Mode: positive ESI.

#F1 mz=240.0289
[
229.1884, 33
178.9162, 34
168.0447, 68 <C11H6NO+ (loss of C2O3)>
166.0285, 100
127.0960, 35
90.9590, 34
]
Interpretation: Tentatively O=c1nc2ccc3c(O)oc(=O)c4ccc1c2c34 (C13H5NO4, [M+H]+). The spectrum may be mixed. Elutes at 12.1 min. Energy setting: 50.
Ranked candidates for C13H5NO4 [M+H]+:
  O=c1nc2ccc3c(O)oc(=O)c4ccc1c2c34 0.52
  not listed 0.48

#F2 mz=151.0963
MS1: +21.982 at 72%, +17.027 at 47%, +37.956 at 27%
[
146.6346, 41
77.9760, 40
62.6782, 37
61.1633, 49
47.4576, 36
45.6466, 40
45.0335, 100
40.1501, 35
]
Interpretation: Composition C6H15O4+; not identified further. A better scan would help confirm this. Much of the strong signal is not assigned to this ion. Elutes at 12.1 min. Energy setting: 50.

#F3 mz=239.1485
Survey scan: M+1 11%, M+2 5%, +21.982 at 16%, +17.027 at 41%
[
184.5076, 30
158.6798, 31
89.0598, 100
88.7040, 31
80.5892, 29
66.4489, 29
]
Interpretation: Composition C10H23O6+; not identified further. A better scan would help confirm this. Elutes at 12.1 min. Energy setting: 50.

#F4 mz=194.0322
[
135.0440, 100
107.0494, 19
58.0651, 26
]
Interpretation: Composition C6H9KN3O2+; not identified further. This ion alone may not settle the call. The spectrum may be mixed. Elutes at 12.1 min. Energy setting: 50.

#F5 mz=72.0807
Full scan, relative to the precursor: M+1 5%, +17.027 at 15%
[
72.0807, 100 <C4H10N+ precursor>
56.8228, 6
55.0542, 26 <C4H7+ (loss of NH3)>
50.0897, 7
44.0495, 9 <C2H6N+ (loss of C2H4)>
40.9237, 6
]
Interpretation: Ion C4H10N+, likely [M+H]+ of C4H9N; structure open. Elutes at 12.1 min. Energy setting: 50.
Ranked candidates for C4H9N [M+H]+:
  Pyrrolidine, C1CCNC1 0.18
  but-1-en-2-amine, C=C(N)CC 0.03
  N-methylprop-1-en-2-amine, C=C(C)NC 0.03
  not listed 0.76

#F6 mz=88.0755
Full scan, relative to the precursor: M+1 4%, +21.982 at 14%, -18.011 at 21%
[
88.0755, 100 <C4H10NO+ precursor>
84.2695, 9
70.0650, 65 <C4H8N+ (loss of H2O)>
43.0177, 23 <C2H3O+ (loss of C2H7N)>
]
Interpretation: Ion C4H10NO+, likely [M+H]+ of C4H9NO; structure open. Elutes at 12.1 min. Energy setting: 50.
Ranked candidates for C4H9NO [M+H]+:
  Dimethylacetamide, CC(=O)N(C)C 0.12
  3-aminobutan-2-one, CC(=O)C(C)N 0.07
  pyrrolidin-3-ol, OC1CCNC1 0.04
  2-(1-Aziridinyl)ethanol, OCCN1CC1 0.03
  not listed 0.74

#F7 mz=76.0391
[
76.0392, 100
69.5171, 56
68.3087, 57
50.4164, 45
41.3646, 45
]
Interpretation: Best ion formula, uncertain: C2H6NO2+. A better scan would help confirm this. Much of the strong signal is not assigned to this ion. Elutes at 12.1 min. Energy setting: 50.

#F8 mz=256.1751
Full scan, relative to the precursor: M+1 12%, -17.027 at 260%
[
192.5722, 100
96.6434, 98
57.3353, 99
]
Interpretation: Composition C10H26NO6+; not identified further. This ion alone may not settle the call. Much of the strong signal is not assigned to this ion. Elutes at 12.1 min. Energy setting: 50.

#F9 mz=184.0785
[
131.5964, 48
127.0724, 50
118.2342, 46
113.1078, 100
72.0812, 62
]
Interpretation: Best ion formula, uncertain: C9H14NOS+. A better scan would help confirm this. Much of the strong signal is not assigned to this ion. The spectrum may be mixed. Elutes at 12.1 min. Energy setting: 50.

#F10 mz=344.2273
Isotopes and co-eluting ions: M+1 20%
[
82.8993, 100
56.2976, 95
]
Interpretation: Best ion formula, uncertain: C14H34NO8+. A better scan would help confirm this. Much of the strong signal is not assigned to this ion. Elutes at 12.1 min. Energy setting: 50.

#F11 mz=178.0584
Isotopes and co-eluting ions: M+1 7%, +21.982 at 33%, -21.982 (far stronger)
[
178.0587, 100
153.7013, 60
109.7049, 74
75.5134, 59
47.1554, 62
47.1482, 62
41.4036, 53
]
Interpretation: Best ion formula, uncertain: C6H9N3NaO2+. This ion alone may not settle the call. Much of the strong signal is not assigned to this ion. Elutes at 12.1 min. Energy setting: 50.

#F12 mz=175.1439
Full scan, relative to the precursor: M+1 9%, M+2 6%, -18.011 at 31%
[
130.0864, 24 <C6H12NO2+ (loss of C2H7N)>
92.1567, 17
84.0807, 100 <C5H10N+ (loss of C3H9NO2)>
81.6761, 17
66.0715, 18
56.3714, 17
54.8042, 16
46.7621, 16
]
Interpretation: Ion C8H19N2O2+, likely [M+H]+ of C8H18N2O2; structure open. Elutes at 12.1 min. Energy setting: 50.
Ranked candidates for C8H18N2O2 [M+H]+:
  N6,N6-Dimethyllysine, CN(C)CCCCC(N)C(=O)O 0.10
  not listed 0.90

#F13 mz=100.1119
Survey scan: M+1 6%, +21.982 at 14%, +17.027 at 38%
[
100.1119, 100 <C6H14N+ precursor>
77.2838, 7
55.0543, 29 <C4H7+ (loss of C2H7N)>
46.6023, 8
]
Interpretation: Composition C6H14N+; not identified further. A better scan would help confirm this. Elutes at 12.1 min. Energy setting: 50.

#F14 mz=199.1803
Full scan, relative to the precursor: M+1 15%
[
199.1818, 25 <C11H23N2O+ precursor>
144.5230, 22
93.8403, 21
88.8984, 24
84.5043, 22
74.0965, 100 <C4H12N+>
]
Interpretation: Ion C11H23N2O+, likely [M+H]+ of C11H22N2O; structure open. A better scan would help confirm this. Elutes at 12.1 min. Energy setting: 50.
Ranked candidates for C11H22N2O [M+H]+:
  3-cyclohexyl-1,1-diethylurea, CCN(CC)C(=O)NC1CCCCC1 0.34
  not listed 0.66

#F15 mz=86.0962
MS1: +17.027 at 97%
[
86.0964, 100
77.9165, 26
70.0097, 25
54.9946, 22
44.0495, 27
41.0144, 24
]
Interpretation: Composition C5H12N+; not identified further. May be an in-source fragment. Elutes at 12.1 min. Energy setting: 50.

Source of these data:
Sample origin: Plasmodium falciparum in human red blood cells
Acquired on: Thermo Orbitrap Exploris 240
This injection: time: 12 h; strain: PfD7-GFP; material: red blood cells; health: infected; dose: 41 µM; chromatography: HILIC; Atlantis Premier BEH Z-HILIC (100 x 2.1mm, 1.7um)
Title: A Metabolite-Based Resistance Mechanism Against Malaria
